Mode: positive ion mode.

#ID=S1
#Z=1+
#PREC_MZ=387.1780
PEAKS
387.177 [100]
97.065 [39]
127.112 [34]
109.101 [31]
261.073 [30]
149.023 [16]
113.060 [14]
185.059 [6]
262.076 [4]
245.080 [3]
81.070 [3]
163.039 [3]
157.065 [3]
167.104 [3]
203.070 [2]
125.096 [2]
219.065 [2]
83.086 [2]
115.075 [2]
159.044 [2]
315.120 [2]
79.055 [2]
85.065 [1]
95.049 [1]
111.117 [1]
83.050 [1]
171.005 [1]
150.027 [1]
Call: C20H28NaO6+; most likely C20H28O6 as [M+Na]+. No structure assigned. RT = 278 s.
Assigned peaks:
79.055 C6H7+
81.070 C6H9+
83.086 C6H11+
97.065 C6H9O+
109.101 C8H13+
113.060 C6H9O2+
115.075 C6H11O2+
127.112 C8H15O+
157.065 C11H9O+
159.044 C10H7O2+
163.039 C9H7O3+
167.104 C8H16NaO2+
185.059 C12H9O2+
203.070 C12H11O3+
219.065 C12H11O4+
245.080 C14H13O4+
261.073 C12H14NaO5+
315.120 C16H20NaO5+
387.177 C20H28NaO6+ (precursor)

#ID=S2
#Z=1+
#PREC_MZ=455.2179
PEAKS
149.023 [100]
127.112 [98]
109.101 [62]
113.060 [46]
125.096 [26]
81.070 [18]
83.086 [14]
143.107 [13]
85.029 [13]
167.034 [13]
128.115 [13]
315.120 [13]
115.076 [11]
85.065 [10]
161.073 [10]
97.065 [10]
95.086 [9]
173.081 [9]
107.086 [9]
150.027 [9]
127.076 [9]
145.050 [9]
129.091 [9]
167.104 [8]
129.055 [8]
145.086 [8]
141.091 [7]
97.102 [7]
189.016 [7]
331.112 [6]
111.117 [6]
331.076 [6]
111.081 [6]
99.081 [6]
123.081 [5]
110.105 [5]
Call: Tentative formulas, best first: C25H31N2O6+, score 0.62. Top candidate: [M+H]+ of C25H30N2O6. Assuming C25H31N2O6+: fragments: 173.081 C8H13O4+, 167.034 C8H7O4+, 145.086 C7H13O3+, 145.050 C6H9O4+, 143.107 C8H15O2+, 141.091 C8H13O2+, 129.091 C7H13O2+, 129.055 C6H9O3+, 127.112 C8H15O+, 127.076 C7H11O2+, 115.076 C6H11O2+, 113.060 C6H9O2+, 111.117 C8H15+, 111.081 C7H11O+, 109.101 C8H13+, 107.086 C8H11+, 99.081 C6H11O+, 97.102 C7H13+, 97.065 C6H9O+, 95.086 C7H11+, 85.065 C5H9O+, 85.029 C4H5O2+, 83.086 C6H11+, 81.070 C6H9+. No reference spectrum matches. RT = 279 s

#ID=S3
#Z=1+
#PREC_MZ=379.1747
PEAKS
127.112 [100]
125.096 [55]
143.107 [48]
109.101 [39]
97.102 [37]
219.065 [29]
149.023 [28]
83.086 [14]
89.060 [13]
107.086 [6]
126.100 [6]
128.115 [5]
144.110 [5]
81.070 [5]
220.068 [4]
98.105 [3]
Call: C20H27O7+; most likely C20H26O7 as [M+H]+. No structure assigned. RT = 282 s.
Assigned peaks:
81.070 C6H9+
83.086 C6H11+
89.060 C4H9O2+
97.102 C7H13+
107.086 C8H11+
109.101 C8H13+
127.112 C8H15O+
143.107 C8H15O2+
219.065 C12H11O4+

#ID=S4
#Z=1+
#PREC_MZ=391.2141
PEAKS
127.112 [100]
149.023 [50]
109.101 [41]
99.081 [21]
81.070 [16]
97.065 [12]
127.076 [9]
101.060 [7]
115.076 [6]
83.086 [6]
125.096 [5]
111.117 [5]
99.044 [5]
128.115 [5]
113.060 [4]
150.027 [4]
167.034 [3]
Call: Low-mass fragments fit 127.112 C8H15O+, 127.076 C7H11O2+, 115.076 C6H11O2+, 111.117 C8H15+, 109.101 C8H13+, 101.060 C5H9O2+, 99.081 C6H11O+, 97.065 C6H9O+, 83.086 C6H11+, 81.070 C6H9+. Tentative formulas, best first: C21H32N2O3P+, score 0.22. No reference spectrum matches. RT = 280 s

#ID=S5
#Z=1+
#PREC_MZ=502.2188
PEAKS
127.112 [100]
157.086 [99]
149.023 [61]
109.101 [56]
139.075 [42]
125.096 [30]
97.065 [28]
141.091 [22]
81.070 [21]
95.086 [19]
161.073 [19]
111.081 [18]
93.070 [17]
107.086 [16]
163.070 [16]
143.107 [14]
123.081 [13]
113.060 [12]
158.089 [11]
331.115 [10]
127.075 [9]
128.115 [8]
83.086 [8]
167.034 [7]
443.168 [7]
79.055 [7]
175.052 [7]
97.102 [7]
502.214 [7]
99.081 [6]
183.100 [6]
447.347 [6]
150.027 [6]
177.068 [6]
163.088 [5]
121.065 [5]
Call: Low-mass fragments fit 157.086 C8H13O3+, 143.107 C8H15O2+, 141.091 C8H13O2+, 127.112 C8H15O+, 127.075 C7H11O2+, 121.065 C8H9O+, 113.060 C6H9O2+, 111.081 C7H11O+, 109.101 C8H13+, 107.086 C8H11+, 99.081 C6H11O+, 97.102 C7H13+, 97.065 C6H9O+, 95.086 C7H11+, 93.070 C7H9+, 83.086 C6H11+, 81.070 C6H9+, 79.055 C6H7+. No confident formula. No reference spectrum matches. RT = 280 s

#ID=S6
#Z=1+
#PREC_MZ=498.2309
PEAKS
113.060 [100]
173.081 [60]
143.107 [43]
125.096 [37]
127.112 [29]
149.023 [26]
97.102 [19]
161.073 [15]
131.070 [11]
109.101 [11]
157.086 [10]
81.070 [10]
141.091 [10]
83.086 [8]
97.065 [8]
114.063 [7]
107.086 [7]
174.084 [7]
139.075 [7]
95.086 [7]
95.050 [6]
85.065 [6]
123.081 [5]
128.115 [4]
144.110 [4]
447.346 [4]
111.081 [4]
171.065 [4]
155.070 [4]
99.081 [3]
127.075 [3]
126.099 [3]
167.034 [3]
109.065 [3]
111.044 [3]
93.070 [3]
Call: Low-mass fragments fit 157.086 C8H13O3+, 143.107 C8H15O2+, 131.070 C6H11O3+, 127.112 C8H15O+, 113.060 C6H9O2+, 109.101 C8H13+, 107.086 C8H11+, 97.102 C7H13+, 97.065 C6H9O+, 95.086 C7H11+, 95.050 C6H7O+, 85.065 C5H9O+, 83.086 C6H11+, 81.070 C6H9+. No confident formula. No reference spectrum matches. RT = 275 s

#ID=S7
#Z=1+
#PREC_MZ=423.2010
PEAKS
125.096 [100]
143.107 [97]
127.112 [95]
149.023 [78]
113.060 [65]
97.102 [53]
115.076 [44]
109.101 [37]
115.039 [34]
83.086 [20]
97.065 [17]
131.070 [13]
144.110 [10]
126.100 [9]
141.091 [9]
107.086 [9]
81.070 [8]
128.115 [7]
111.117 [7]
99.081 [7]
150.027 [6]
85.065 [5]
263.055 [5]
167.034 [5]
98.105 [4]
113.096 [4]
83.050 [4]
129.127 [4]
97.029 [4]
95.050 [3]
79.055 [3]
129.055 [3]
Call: Tentative formulas, best first: C22H31O8+, score 0.82. Assuming C22H31O8+: fragments: 263.055 C13H11O6+, 167.034 C8H7O4+, 143.107 C8H15O2+, 141.091 C8H13O2+, 131.070 C6H11O3+, 127.112 C8H15O+, 115.076 C6H11O2+, 115.039 C5H7O3+, 113.096 C7H13O+, 113.060 C6H9O2+, 111.117 C8H15+, 109.101 C8H13+, 107.086 C8H11+, 99.081 C6H11O+, 97.102 C7H13+, 97.065 C6H9O+, 85.065 C5H9O+, 83.086 C6H11+, 83.050 C5H7O+, 81.070 C6H9+. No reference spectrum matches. RT = 276 s

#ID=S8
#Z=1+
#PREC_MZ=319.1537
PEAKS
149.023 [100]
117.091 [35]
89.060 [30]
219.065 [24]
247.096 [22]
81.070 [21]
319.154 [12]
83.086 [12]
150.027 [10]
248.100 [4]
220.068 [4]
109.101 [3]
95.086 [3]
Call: C18H23O5+; most likely C18H22O5 as [M+H]+. No structure assigned. RT = 280 s.
Assigned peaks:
81.070 C6H9+
83.086 C6H11+
117.091 C6H13O2+
219.065 C12H11O4+
247.096 C14H15O4+
319.154 C18H23O5+ (precursor)

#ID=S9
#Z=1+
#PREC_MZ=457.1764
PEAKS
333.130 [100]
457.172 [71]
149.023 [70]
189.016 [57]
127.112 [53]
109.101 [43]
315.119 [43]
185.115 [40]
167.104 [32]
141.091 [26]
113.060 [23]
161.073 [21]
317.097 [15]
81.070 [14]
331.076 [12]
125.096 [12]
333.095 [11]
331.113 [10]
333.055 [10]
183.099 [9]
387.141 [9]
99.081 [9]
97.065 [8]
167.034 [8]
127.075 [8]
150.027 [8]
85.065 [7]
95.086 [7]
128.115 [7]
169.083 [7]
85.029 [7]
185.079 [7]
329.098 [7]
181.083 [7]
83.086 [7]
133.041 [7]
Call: Low-mass fragments fit 127.112 C8H15O+, 127.075 C7H11O2+, 113.060 C6H9O2+, 109.101 C8H13+, 99.081 C6H11O+, 97.065 C6H9O+, 95.086 C7H11+, 85.065 C5H9O+, 85.029 C4H5O2+, 83.086 C6H11+, 81.070 C6H9+. No confident formula. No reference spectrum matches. RT = 276 s

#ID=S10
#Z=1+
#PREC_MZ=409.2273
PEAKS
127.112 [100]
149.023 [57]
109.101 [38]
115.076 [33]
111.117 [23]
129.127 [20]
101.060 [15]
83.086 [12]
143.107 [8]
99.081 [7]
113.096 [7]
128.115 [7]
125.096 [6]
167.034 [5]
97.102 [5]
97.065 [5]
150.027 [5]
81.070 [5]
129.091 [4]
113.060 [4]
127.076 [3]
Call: Low-mass fragments fit 143.107 C8H15O2+, 129.127 C8H17O+, 127.112 C8H15O+, 115.076 C6H11O2+, 113.096 C7H13O+, 111.117 C8H15+, 109.101 C8H13+, 101.060 C5H9O2+, 99.081 C6H11O+, 97.102 C7H13+, 97.065 C6H9O+, 83.086 C6H11+. No confident formula. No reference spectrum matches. RT = 280 s

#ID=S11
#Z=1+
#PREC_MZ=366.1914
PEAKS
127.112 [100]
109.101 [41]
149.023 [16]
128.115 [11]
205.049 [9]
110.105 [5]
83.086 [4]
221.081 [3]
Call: C19H28NO6+; most likely C19H24O6 as [M+NH4]+. No structure assigned. This ion alone may not settle the call. RT = 277 s.
Assigned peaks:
109.101 C8H13+
127.112 C8H15O+
205.049 C11H9O4+

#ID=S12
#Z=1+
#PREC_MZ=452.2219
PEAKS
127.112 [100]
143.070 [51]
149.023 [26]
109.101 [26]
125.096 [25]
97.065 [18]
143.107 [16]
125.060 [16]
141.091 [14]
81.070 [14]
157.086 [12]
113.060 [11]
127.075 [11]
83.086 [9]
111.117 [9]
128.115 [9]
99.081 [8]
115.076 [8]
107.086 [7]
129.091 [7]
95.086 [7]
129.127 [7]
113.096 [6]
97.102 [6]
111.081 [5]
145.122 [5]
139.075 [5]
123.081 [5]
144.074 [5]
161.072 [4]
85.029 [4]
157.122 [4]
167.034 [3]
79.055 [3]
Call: Tentative formulas, best first: C30H30NO3+, score 0.70. Top candidate: [M+H]+ of C30H29NO3. Assuming C30H30NO3+: peaks explained: 157.086 C8H13O3+, 145.122 C8H17O2+, 143.107 C8H15O2+, 143.070 C7H11O3+, 141.091 C8H13O2+, 139.075 C8H11O2+, 129.127 C8H17O+, 129.091 C7H13O2+, 127.112 C8H15O+, 127.075 C7H11O2+, 125.060 C7H9O2+, 115.076 C6H11O2+, 113.096 C7H13O+, 113.060 C6H9O2+, 111.117 C8H15+, 111.081 C7H11O+, 109.101 C8H13+, 107.086 C8H11+, 99.081 C6H11O+, 97.102 C7H13+, 97.065 C6H9O+, 95.086 C7H11+, 85.029 C4H5O2+, 83.086 C6H11+, 81.070 C6H9+. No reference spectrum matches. RT = 280 s

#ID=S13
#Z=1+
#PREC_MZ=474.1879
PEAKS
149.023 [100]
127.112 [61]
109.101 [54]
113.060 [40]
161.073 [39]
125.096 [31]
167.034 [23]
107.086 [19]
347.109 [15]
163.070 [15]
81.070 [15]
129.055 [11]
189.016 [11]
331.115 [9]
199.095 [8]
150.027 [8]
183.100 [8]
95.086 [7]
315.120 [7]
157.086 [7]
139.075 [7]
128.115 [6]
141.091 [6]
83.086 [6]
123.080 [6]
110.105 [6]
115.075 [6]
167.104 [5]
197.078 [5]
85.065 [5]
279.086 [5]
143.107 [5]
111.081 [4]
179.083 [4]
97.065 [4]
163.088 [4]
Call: Low-mass fragments fit 157.086 C8H13O3+, 141.091 C8H13O2+, 129.055 C6H9O3+, 127.112 C8H15O+, 115.075 C6H11O2+, 113.060 C6H9O2+, 109.101 C8H13+, 107.086 C8H11+, 95.086 C7H11+, 85.065 C5H9O+, 83.086 C6H11+, 81.070 C6H9+. No confident formula. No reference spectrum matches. RT = 275 s

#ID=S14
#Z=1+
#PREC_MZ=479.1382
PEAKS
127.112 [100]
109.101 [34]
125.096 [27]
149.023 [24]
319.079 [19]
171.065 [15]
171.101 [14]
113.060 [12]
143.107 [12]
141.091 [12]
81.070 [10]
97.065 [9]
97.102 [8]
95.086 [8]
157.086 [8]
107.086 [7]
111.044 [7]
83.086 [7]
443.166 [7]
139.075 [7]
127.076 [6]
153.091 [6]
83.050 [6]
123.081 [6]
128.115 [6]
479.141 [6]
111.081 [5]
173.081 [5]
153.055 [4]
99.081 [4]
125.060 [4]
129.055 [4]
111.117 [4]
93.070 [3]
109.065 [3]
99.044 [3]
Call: Tentative formulas, best first: C19H27O14+, score 0.68. Assuming C19H27O14+: fragments: 173.081 C8H13O4+, 171.101 C9H15O3+, 171.065 C8H11O4+, 157.086 C8H13O3+, 153.091 C9H13O2+, 153.055 C8H9O3+, 143.107 C8H15O2+, 141.091 C8H13O2+, 139.075 C8H11O2+, 127.112 C8H15O+, 127.076 C7H11O2+, 125.060 C7H9O2+, 113.060 C6H9O2+, 111.081 C7H11O+, 111.044 C6H7O2+, 109.101 C8H13+, 107.086 C8H11+, 99.081 C6H11O+, 97.102 C7H13+, 97.065 C6H9O+, 95.086 C7H11+, 83.086 C6H11+, 83.050 C5H7O+, 81.070 C6H9+. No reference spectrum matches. RT = 282 s

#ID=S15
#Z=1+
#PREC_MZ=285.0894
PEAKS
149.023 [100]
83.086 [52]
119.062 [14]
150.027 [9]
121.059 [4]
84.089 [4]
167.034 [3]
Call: Low-mass fragments fit 83.086 C6H11+. Tentative formulas, best first: C13H18O5P+, score 0.26. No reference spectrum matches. RT = 281 s

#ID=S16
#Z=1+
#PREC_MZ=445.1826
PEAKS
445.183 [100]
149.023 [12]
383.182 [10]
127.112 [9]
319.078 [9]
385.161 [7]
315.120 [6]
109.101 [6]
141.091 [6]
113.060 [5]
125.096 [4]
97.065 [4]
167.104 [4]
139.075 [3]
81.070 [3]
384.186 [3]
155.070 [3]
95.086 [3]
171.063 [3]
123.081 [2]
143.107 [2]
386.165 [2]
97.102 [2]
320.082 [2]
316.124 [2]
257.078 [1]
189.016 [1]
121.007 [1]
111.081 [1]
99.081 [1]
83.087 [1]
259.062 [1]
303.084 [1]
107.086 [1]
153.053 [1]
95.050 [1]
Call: C22H30NaO8+; most likely C22H30O8 as [M+Na]+. No structure assigned. RT = 278 s.
Assigned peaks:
81.070 C6H9+
95.050 C6H7O+
95.086 C7H11+
97.065 C6H9O+
97.102 C7H13+
99.081 C6H11O+
107.086 C8H11+
109.101 C8H13+
111.081 C7H11O+
113.060 C6H9O2+
127.112 C8H15O+
139.075 C8H11O2+
141.091 C8H13O2+
143.107 C8H15O2+
153.053 C6H10NaO3+
155.070 C8H11O3+
167.104 C8H16NaO2+
171.063 C6H12NaO4+
189.016 C8H6NaO4+
257.078 C13H14NaO4+
303.084 C14H16NaO6+
315.120 C16H20NaO5+
319.078 C14H16NaO7+
383.182 C21H28NaO5+
385.161 C20H26NaO6+
445.183 C22H30NaO8+ (precursor)

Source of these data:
Species named by the depositors: Bike
MS platform: Q Exactive
Study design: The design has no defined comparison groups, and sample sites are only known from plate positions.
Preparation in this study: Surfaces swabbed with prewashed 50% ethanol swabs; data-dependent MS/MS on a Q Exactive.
Setting: bike and helmet surfaces
Material: swab of bike, helmet or lock surface
Extract: 50% ethanol swab
Dataset: Wide MS Course Human Habitat Group 1
